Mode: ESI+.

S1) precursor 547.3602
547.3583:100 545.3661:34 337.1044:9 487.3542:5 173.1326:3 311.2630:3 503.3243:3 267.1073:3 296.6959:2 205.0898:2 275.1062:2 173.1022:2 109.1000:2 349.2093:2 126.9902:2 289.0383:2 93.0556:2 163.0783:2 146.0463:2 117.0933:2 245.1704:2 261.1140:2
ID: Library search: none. No formula scored well. By mass alone: 173.1326 C13H17+, 173.1022 C6H13N4O2+, 109.1000 C8H13+. Eluted at 7.7 min.

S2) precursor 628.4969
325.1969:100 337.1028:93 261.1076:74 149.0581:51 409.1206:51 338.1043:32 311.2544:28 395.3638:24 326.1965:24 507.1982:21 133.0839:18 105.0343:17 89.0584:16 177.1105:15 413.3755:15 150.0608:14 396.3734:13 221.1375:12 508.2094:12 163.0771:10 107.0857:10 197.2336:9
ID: Tentative composition C32H70NO10+. The call may need more than this one scan. Eluted at 8.0 min.

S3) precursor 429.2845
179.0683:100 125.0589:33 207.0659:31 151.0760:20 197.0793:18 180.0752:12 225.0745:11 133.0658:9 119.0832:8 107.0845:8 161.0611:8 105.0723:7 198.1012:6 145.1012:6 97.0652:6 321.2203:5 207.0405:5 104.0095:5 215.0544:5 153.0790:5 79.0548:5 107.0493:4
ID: Tentative composition C24H37N4O3+. Eluted at 8.0 min.
Peak formulas, by exact mass: m/z 207.0659 C12H7N4+ | m/z 198.1012 C12H12N3+ | m/z 197.0793 C8H11N3O3+• | m/z 179.0683 C8H9N3O2+• | m/z 145.1012 C11H13+ | m/z 125.0589 C7H9O2+ | m/z 107.0845 C8H11+ | m/z 107.0493 C7H7O+ | m/z 97.0652 C6H9O+ | m/z 79.0548 C6H7+

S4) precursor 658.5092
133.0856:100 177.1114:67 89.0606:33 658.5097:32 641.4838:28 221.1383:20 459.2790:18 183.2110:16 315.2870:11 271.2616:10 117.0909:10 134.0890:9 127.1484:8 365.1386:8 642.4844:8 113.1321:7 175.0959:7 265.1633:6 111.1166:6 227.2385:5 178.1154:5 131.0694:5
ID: Tentatively C13-Alcohol-10-ethoxylate, CCCCCCCCCCCCCOCCOCCOCCOCCOCCOCCOCCOCCOCCOCCO or a related isomer (C33H68O11, [M+NH4]+). Likely class: Organooxygen compounds. Eluted at 7.6 min.
Candidates for C33H68O11 [M+NH4]+, with the chance of each: C13-Alcohol-10-ethoxylate, CCCCCCCCCCCCCOCCOCCOCCOCCOCCOCCOCCOCCOCCOCCO (40%) | CC(C)CCCCCCCCCCOCCOCCOCCOCCOCCOCCOCCOCCOCCOCCO (7%) | something else (53%)
Peak formulas, by exact mass: m/z 658.5097 precursor | m/z 641.4838 C33H69O11+ (NH3 lost) | m/z 459.2790 C20H43O11+ | m/z 315.2870 C19H39O3+ | m/z 271.2616 C17H35O2+ | m/z 265.1633 C12H25O6+ | m/z 221.1383 C10H21O5+ | m/z 183.2110 C13H27+ | m/z 177.1114 C8H17O4+ | m/z 175.0959 C8H15O4+ | m/z 133.0856 C6H13O3+ | m/z 131.0694 C6H11O3+ | m/z 127.1484 C9H19+ | m/z 117.0909 C6H13O2+ | m/z 113.1321 C8H17+ | m/z 111.1166 C8H15+

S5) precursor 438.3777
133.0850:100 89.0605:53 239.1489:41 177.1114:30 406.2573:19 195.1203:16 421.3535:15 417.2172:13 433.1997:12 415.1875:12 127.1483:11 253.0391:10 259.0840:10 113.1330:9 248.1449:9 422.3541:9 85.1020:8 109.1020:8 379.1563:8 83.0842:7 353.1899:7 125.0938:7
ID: Likely formula C23H48O6 ([M+NH4]+, ion C23H52NO6+). Likely class: Organooxygen compounds. Eluted at 7.6 min.
Candidates for C23H48O6 [M+NH4]+, with the chance of each: 2-[2-[2-[2-(2-tridecoxyethoxy)ethoxy]ethoxy]ethoxy]ethanol, CCCCCCCCCCCCCOCCOCCOCCOCCOCCO (38%) | CCCCCCCC(CCCCC)OCCOCCOCCOCCOCCO (4%) | CCCCCCCCC(CCCC)OCCOCCOCCOCCOCCO (4%) | something else (54%)
Peak formulas, by exact mass: m/z 239.1489 C10H23O6+ | m/z 127.1483 C9H19+ | m/z 113.1330 C8H17+

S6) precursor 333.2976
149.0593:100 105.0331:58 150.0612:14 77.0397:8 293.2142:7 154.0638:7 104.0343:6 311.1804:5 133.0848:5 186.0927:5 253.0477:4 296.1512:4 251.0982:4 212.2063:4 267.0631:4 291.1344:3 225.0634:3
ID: Tentative composition C19H41O4+. This scan alone may not settle the call. Eluted at 7.8 min.

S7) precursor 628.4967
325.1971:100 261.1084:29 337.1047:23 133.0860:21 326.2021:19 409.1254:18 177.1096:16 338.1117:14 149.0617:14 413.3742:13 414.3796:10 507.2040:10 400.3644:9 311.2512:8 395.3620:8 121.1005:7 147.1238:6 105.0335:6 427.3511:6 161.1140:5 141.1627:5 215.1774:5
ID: Tentative composition C32H70NO10+. The call may need more than this one scan. Eluted at 7.9 min.

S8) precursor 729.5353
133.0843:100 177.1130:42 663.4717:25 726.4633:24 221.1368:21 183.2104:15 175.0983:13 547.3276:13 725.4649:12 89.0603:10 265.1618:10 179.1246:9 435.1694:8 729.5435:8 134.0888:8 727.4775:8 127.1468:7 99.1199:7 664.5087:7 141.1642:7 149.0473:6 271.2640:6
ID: Tentative composition C37H77O13+. This scan alone may not settle the call. Some main peaks are unassigned, so the spectrum may be mixed. Eluted at 7.6 min.

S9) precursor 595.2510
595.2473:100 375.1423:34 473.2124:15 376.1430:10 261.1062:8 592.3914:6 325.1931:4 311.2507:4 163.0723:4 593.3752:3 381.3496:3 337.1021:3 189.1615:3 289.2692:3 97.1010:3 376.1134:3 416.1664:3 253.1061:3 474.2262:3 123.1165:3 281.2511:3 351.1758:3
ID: Tentative composition C31H40NaO10+. This scan alone may not settle the call. Eluted at 7.9 min.
Peak formulas, by exact mass: m/z 595.2473 precursor | m/z 473.2124 C24H34NaO8+ | m/z 351.1758 C17H28NaO6+ | m/z 337.1021 C18H18NaO5+ | m/z 253.1061 C13H17O5+ | m/z 163.0723 C8H12NaO2+ | m/z 123.1165 C9H15+ | m/z 97.1010 C7H13+

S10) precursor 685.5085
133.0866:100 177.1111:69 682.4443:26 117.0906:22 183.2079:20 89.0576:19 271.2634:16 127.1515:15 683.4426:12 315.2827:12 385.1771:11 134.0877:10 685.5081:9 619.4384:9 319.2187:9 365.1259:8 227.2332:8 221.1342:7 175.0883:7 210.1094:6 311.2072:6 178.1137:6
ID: Tentative composition C35H73O12+. Eluted at 7.6 min.

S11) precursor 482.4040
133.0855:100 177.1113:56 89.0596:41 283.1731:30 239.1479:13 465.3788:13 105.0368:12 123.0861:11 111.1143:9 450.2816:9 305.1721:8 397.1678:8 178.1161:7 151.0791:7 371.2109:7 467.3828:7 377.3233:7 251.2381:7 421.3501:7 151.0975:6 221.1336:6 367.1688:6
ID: Likely formula C25H52O7 ([M+NH4]+, ion C25H56NO7+). This scan alone may not settle the call. Eluted at 7.6 min.
Candidates for C25H52O7 [M+NH4]+, with the chance of each: CCCCCCCCCCCCCOCCOCCOCCOCCOCCOCCO (16%) | CC(C)CCCCCCCCCCOCCOCCOCCOCCOCCOCCO (12%) | something else (72%)
Peak formulas, by exact mass: m/z 465.3788 C25H53O7+ (NH3 lost) | m/z 421.3501 C23H49O6+ (C2H7NO lost) | m/z 377.3233 C21H45O5+ | m/z 283.1731 C12H27O7+ | m/z 239.1479 C10H23O6+

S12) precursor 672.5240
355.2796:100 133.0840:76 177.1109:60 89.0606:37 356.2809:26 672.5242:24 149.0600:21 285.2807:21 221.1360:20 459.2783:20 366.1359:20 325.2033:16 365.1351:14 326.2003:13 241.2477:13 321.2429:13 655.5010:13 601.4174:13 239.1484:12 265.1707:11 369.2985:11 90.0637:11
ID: Tentative composition C34H74NO11+. This scan alone may not settle the call. Eluted at 7.9 min.

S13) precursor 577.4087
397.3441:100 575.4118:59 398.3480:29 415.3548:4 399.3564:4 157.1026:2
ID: Tentative composition C34H57O7+. This scan alone may not settle the call. Eluted at 8.0 min.
Candidates for C34H56O7 [M+H]+, with the chance of each: CC(C)C(C)CCC(C)C1CCC2C3CC=C4CC(OC5OC(CO)C(O)C(O)C5O)CCC4(C)C3C(=O)CC12C (11%) | CC1CCC2(CC3CC4C5CCC6CC(OC7OC(CO)C(O)C(O)C7O)CCC6(C)C5CCC4(C)C3C2C)OC1 (7%) | something else (82%)
Peak formulas, by exact mass: m/z 415.3548 C28H47O2+ | m/z 397.3441 C28H45O+

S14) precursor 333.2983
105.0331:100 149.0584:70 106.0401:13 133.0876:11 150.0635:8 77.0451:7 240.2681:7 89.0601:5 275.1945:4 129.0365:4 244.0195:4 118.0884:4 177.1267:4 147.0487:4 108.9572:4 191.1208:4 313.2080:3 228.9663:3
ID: Tentative composition C19H41O4+. This scan alone may not settle the call. Eluted at 7.8 min.

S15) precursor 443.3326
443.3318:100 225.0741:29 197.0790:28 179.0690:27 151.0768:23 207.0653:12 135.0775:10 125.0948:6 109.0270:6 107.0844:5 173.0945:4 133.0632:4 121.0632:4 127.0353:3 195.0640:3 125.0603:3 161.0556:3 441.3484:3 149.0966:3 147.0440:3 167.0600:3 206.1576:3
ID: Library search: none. No formula scored well. By mass alone: 107.0844 C8H11+. Eluted at 8.2 min.

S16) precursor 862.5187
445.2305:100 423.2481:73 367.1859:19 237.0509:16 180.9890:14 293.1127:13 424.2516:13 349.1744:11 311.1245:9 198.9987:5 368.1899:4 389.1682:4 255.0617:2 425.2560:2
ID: Tentative composition C40H82NO14P2+. This ion alone may not settle the call. Eluted at 7.8 min.
Peak formulas, by exact mass: m/z 423.2481 C20H40O7P+ | m/z 367.1859 C16H32O7P+ | m/z 311.1245 C12H24O7P+ | m/z 293.1127 C12H22O6P+ | m/z 237.0509 C8H14O6P+ | m/z 198.9987 C4H8O7P+ | m/z 180.9890 C4H6O6P+

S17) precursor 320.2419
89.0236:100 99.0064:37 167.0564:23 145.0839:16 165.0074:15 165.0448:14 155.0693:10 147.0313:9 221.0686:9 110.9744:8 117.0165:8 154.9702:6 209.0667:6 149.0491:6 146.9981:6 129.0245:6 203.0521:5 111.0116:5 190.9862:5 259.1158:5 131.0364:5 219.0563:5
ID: Tentative composition C16H34NO5+. This scan alone may not settle the call. Eluted at 7.8 min.
Peak formulas, by exact mass: m/z 155.0693 C8H11O3+ | m/z 99.0064 C4H3O3+ | m/z 89.0236 C3H5O3+

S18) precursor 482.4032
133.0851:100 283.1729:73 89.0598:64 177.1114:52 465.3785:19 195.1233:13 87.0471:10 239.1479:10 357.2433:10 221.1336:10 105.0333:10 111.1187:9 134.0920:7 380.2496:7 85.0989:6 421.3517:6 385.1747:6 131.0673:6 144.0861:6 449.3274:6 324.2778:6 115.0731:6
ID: Likely formula C25H52O7 ([M+NH4]+, ion C25H56NO7+). Likely class: Organooxygen compounds. Eluted at 7.5 min.
Candidates for C25H52O7 [M+NH4]+, with the chance of each: CCCCCCCCCCCCCOCCOCCOCCOCCOCCOCCO (50%) | something else (50%)
Peak formulas, by exact mass: m/z 465.3785 C25H53O7+ (NH3 lost) | m/z 421.3517 C23H49O6+ (C2H7NO lost) | m/z 283.1729 C12H27O7+ | m/z 239.1479 C10H23O6+ | m/z 105.0333 C7H5O+

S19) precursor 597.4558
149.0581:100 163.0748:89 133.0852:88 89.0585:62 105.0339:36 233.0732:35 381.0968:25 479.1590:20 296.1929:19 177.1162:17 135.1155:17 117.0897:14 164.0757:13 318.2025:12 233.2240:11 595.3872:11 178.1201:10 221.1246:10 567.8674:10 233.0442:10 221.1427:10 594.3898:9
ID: Tentative composition C31H65O10+. This scan alone may not settle the call. Eluted at 7.6 min.
Candidates for C31H64O10 [M+H]+, with the chance of each: CCCCCCCCCCCCCOCCOCCOCCOCCOCCOCCOCCOCCOCCO (9%) | CC(C)CCCCCCCCCCOCCOCCOCCOCCOCCOCCOCCOCCOCCO (3%) | something else (88%)
Peak formulas, by exact mass: m/z 163.0748 C10H11O2+ | m/z 135.1155 C10H15+ | m/z 133.0852 C6H13O3+ | m/z 117.0897 C6H13O2+ | m/z 105.0339 C7H5O+ | m/z 89.0585 C4H9O2+

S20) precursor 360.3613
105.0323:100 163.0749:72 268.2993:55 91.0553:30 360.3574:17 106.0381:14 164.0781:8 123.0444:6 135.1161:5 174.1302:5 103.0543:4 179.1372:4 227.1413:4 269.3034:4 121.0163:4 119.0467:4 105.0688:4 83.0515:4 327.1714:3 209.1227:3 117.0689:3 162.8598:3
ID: Ion formula C25H46N+; adduct and structure open. Some main peaks are unassigned, so the spectrum may be mixed. Eluted at 8.0 min.

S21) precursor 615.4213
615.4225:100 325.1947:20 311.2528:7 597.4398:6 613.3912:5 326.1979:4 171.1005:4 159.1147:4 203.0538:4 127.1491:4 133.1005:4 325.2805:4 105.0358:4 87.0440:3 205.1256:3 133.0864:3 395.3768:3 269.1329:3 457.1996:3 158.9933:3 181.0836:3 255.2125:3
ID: Tentative composition C35H60NaO7+. This scan alone may not settle the call. Eluted at 8.1 min.

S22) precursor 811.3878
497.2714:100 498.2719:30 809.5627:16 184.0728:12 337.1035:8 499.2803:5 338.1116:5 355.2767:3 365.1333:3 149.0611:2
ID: Likely formula C42H60O14 ([M+Na]+, ion C42H60NaO14+). Eluted at 8.0 min.
Peak formulas, by exact mass: m/z 337.1035 C18H18NaO5+ | m/z 184.0728 C9H12O4+•

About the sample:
Source: Homo sapiens
Instrument: maXis
Study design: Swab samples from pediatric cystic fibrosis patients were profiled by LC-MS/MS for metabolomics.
Clinical group: pediatric cystic fibrosis
Method: maXis LC-MS/MS
Project: Pediatric CF samples
Tags: Cystic fibrosis, pediatric
